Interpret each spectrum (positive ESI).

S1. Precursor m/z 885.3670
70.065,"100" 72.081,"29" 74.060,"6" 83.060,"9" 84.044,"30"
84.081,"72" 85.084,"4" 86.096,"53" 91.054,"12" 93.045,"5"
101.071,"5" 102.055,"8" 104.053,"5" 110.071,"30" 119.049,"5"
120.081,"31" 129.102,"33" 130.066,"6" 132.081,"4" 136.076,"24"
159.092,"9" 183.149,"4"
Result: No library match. No confident formula. Small ions: 159.092 C10H11N2+, 136.076 C8H10NO+, 129.102 C6H13N2O+, 120.081 C8H10N+, 110.071 C5H8N3+, 102.055 C4H8NO2+, 91.054 C7H7+, 86.096 C5H12N+, 84.081 C5H10N+, 84.044 C4H6NO+, 83.060 C4H7N2+, 74.060 C3H8NO+, 72.081 C4H10N+, 70.065 C4H8N+. Often a marker: 136.076 (tyrosine immonium), 120.081 (phenylalanine immonium), 110.071 (histidine immonium); isomers are possible. RT 6.0 min.

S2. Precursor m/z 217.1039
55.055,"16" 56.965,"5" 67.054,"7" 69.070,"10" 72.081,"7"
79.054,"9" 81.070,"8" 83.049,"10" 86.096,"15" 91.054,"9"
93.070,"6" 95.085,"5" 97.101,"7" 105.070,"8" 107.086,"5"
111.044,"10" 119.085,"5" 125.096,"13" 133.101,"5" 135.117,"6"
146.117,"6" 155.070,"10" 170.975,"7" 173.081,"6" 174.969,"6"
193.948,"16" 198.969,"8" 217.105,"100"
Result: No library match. No confident formula. Small ions: 173.081 C8H13O4+, 133.101 C10H13+, 119.085 C9H11+, 107.086 C8H11+, 105.070 C8H9+, 93.070 C7H9+, 91.054 C7H7+, 86.096 C5H12N+, 81.070 C6H9+, 79.054 C6H7+, 72.081 C4H10N+, 67.054 C5H7+, 55.055 C4H7+. Often a marker: 91.054 (benzyl or tropylium), 86.096 (leucine or isoleucine immonium); isomers are possible. RT 7.4 min.

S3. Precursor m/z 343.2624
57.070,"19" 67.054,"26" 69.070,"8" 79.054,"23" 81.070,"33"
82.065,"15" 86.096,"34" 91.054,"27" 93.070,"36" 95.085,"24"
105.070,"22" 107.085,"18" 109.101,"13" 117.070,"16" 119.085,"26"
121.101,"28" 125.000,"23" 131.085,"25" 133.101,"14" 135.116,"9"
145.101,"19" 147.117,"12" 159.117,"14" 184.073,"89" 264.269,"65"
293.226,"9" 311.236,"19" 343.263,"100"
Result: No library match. No confident formula. Losses from the precursor: CH4O to 311.236. Small ions: 159.117 C12H15+, 145.101 C11H13+, 135.116 C10H15+, 133.101 C10H13+, 131.085 C10H11+, 121.101 C9H13+, 119.085 C9H11+, 117.070 C9H9+, 109.101 C8H13+, 107.085 C8H11+, 105.070 C8H9+, 95.085 C7H11+, 93.070 C7H9+, 91.054 C7H7+, 86.096 C5H12N+, 82.065 C5H8N+, 81.070 C6H9+, 79.054 C6H7+, 69.070 C5H9+, 67.054 C5H7+, 57.070 C4H9+. Often a marker: 91.054 (benzyl or tropylium); isomers are possible. RT 6.0 min.

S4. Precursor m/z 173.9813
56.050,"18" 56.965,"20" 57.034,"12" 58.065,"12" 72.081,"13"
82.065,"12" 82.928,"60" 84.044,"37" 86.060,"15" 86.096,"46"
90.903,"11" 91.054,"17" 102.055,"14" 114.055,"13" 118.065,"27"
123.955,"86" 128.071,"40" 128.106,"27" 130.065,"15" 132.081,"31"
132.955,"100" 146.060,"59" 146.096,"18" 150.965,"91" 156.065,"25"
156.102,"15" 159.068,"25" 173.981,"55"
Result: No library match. No confident formula. RT 5.8 min.

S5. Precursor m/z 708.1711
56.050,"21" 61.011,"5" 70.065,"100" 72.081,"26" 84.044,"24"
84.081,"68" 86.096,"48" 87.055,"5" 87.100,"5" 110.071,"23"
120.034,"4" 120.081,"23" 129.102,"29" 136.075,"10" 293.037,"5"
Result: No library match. Ranked ion formulas (unconfirmed): C26H34N3O20+ 0.23. Small ions: 136.075 C8H10NO+, 129.102 C6H13N2O+, 120.081 C8H10N+, 110.071 C5H8N3+, 87.055 C3H7N2O+, 86.096 C5H12N+, 84.081 C5H10N+, 84.044 C4H6NO+, 72.081 C4H10N+, 70.065 C4H8N+, 56.050 C3H6N+. Often a marker: 120.081 (phenylalanine immonium), 110.071 (histidine immonium), 86.096 (leucine or isoleucine immonium); isomers are possible. RT 6.1 min.

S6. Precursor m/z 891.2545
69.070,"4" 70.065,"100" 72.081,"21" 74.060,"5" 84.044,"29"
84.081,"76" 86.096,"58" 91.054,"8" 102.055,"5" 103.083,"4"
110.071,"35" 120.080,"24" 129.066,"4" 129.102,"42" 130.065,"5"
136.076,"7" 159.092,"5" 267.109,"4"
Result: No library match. No confident formula. Small ions: 159.092 C10H11N2+, 136.076 C8H10NO+, 129.102 C6H13N2O+, 120.080 C8H10N+, 110.071 C5H8N3+, 91.054 C7H7+, 86.096 C5H12N+, 84.081 C5H10N+, 84.044 C4H6NO+, 72.081 C4H10N+, 70.065 C4H8N+. Often a marker: 120.080 (phenylalanine immonium), 110.071 (histidine immonium), 86.096 (leucine or isoleucine immonium); isomers are possible. RT 6.1 min.

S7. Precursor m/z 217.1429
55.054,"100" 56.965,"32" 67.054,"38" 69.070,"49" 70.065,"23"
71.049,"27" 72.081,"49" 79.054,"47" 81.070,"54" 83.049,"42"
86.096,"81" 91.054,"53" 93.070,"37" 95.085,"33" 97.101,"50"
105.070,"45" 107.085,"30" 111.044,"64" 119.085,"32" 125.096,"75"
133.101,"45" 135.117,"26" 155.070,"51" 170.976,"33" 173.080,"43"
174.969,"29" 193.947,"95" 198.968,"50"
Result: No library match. No confident formula. Small ions: 173.080 C8H13O4+, 125.096 C8H13O+, 97.101 C7H13+, 95.085 C7H11+, 86.096 C5H12N+, 83.049 C5H7O+, 81.070 C6H9+, 72.081 C4H10N+, 71.049 C4H7O+, 70.065 C4H8N+, 69.070 C5H9+, 67.054 C5H7+, 55.054 C4H7+. Often a marker: 86.096 (leucine or isoleucine immonium), 70.065 (proline immonium); isomers are possible. RT 7.3 min.

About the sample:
Organism: Mus musculus
Mass spectrometer: Q Exactive
Study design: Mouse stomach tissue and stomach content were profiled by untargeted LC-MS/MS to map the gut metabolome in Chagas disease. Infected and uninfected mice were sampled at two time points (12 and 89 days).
Sample metadata: time: 12 days; material: stomach tissue; health: Chagas disease (infected); stomach position: left; method: C8 reverse phase, positive ESI, Q Exactive Plus, ddMS2
Data set: Mice GIMap Stomach Positive
